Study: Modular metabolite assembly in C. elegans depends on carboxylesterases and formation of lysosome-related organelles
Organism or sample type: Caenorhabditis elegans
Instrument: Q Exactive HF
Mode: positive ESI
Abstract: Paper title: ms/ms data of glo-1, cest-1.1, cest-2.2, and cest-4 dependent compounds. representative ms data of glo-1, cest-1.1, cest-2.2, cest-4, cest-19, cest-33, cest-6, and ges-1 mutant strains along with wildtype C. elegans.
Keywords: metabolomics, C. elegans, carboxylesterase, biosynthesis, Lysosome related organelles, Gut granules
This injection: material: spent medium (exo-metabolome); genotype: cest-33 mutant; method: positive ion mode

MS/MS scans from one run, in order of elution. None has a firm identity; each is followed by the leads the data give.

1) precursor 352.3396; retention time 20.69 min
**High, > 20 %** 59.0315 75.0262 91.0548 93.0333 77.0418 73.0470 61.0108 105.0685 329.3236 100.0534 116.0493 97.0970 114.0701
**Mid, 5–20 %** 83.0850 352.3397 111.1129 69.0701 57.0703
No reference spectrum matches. No formula scored well. By mass alone: 116.0493 C8H6N+, 93.0333 C6H5O+, 83.0850 C6H11+.

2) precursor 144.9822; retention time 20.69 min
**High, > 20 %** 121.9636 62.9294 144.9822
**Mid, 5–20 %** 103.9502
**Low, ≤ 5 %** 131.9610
Likely inorganic or metal-containing ion.

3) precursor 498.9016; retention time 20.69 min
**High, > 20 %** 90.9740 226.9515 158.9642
Reads as salt cluster ion (C7H3O10F6Na6+).

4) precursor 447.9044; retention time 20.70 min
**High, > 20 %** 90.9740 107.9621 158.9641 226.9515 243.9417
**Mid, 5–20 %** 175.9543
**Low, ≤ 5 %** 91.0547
Likely inorganic or metal-containing ion.

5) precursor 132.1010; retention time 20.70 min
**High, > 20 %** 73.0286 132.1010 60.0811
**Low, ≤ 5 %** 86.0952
Likely formula C6H13NO2 ([M+H]+, ion C6H14NO2+).
Annotated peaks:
60.0811 C3H10N+
73.0286 C3H5O2+
132.1010 C6H14NO2+ precursor

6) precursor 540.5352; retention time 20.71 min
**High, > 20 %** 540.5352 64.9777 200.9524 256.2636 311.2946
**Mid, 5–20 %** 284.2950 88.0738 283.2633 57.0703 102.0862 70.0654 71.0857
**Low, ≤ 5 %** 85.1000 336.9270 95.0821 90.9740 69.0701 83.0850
Best ion formula, uncertain: C34H70NO3+. This spectrum alone may not be enough to confirm it.

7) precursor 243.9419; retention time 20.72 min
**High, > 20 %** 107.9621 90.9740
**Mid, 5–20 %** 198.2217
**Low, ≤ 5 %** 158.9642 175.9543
Likely inorganic or metal-containing ion.

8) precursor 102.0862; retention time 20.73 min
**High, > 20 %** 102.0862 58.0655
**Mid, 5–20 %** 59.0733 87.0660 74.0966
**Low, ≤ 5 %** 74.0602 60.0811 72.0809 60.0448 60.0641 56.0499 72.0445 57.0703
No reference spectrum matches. No formula scored well.

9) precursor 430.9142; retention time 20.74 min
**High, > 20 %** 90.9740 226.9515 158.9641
Reads as salt cluster ion (C6H6O12Na7+).

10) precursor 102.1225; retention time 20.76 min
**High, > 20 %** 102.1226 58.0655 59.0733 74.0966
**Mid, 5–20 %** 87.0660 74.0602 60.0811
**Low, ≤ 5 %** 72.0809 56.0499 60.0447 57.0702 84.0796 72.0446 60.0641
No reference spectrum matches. No formula scored well.

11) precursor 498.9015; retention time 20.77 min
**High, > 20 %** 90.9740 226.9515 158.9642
Reads as salt cluster ion (C7H3O10F6Na6+).

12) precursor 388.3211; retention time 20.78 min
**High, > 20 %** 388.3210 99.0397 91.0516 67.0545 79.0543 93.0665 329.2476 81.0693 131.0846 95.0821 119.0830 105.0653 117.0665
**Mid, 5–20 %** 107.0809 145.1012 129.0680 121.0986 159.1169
Ion formula C25H42NO2+; adduct and structure open. Some main peaks are unassigned, so the spectrum may be mixed.

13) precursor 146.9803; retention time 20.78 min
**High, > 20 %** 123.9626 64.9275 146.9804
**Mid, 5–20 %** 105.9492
Reads as magnesium adduct ion (MgC2H4N2O2Cl+).

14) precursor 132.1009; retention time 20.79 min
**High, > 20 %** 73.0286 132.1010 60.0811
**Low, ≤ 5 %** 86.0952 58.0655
Likely formula C6H13NO2 ([M+H]+, ion C6H14NO2+).
Annotated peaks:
60.0811 C3H10N+
73.0286 C3H5O2+
132.1010 C6H14NO2+ precursor

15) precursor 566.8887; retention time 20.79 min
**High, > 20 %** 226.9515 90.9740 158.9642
Likely inorganic or metal-containing ion.

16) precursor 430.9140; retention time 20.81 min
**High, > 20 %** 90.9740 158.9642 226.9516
Reads as salt cluster ion (C6H6O12Na7+).

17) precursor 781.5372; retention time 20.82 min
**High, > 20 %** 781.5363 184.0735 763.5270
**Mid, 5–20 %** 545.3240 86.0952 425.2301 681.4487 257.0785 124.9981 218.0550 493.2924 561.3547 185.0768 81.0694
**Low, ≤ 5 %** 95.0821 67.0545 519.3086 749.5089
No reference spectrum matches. No formula scored well. By mass alone: 81.0694 C6H9+.

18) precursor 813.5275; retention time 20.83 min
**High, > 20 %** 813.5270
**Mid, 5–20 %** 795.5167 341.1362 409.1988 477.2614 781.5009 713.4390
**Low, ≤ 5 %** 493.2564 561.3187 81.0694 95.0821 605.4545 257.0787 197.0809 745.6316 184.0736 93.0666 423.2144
Best ion formula, uncertain: C49H74NaO8+.
Annotated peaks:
81.0694 C6H9+
197.0809 C10H13O4+
341.1362 C20H21O5+
409.1988 C25H29O5+
423.2144 C26H31O5+
477.2614 C30H37O5+
493.2564 C30H37O6+
561.3187 C35H45O6+
605.4545 C40H61O4+
781.5009 C48H70NaO7+
813.5270 C49H74NaO8+ precursor

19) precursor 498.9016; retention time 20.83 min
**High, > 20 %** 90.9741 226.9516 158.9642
Reads as salt cluster ion (C7H3O10F6Na6+).

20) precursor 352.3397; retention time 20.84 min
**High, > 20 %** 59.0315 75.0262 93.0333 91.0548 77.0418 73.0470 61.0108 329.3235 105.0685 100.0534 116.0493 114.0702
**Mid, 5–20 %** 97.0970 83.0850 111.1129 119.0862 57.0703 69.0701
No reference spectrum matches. No formula scored well. By mass alone: 116.0493 C8H6N+, 93.0333 C6H5O+, 83.0850 C6H11+.

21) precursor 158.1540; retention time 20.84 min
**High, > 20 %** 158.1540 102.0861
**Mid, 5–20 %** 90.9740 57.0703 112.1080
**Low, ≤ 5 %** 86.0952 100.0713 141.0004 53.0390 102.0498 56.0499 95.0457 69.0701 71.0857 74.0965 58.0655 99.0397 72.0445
Ion formula C9H20NO+; adduct and structure open.

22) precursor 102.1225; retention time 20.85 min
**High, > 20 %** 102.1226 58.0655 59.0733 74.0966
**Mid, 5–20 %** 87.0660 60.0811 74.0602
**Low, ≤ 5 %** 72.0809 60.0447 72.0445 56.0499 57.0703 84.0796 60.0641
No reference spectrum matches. No formula scored well.

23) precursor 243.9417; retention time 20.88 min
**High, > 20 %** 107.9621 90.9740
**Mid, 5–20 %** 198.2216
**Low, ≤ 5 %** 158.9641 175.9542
Likely inorganic or metal-containing ion.

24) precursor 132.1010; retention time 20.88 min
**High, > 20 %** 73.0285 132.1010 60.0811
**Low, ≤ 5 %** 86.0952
Likely formula C6H13NO2 ([M+H]+, ion C6H14NO2+).
Annotated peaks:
60.0811 C3H10N+
73.0285 C3H5O2+
132.1010 C6H14NO2+ precursor

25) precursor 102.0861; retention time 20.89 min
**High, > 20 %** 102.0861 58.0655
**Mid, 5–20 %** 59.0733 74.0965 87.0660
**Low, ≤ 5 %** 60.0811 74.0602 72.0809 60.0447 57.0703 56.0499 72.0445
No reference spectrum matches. No formula scored well.
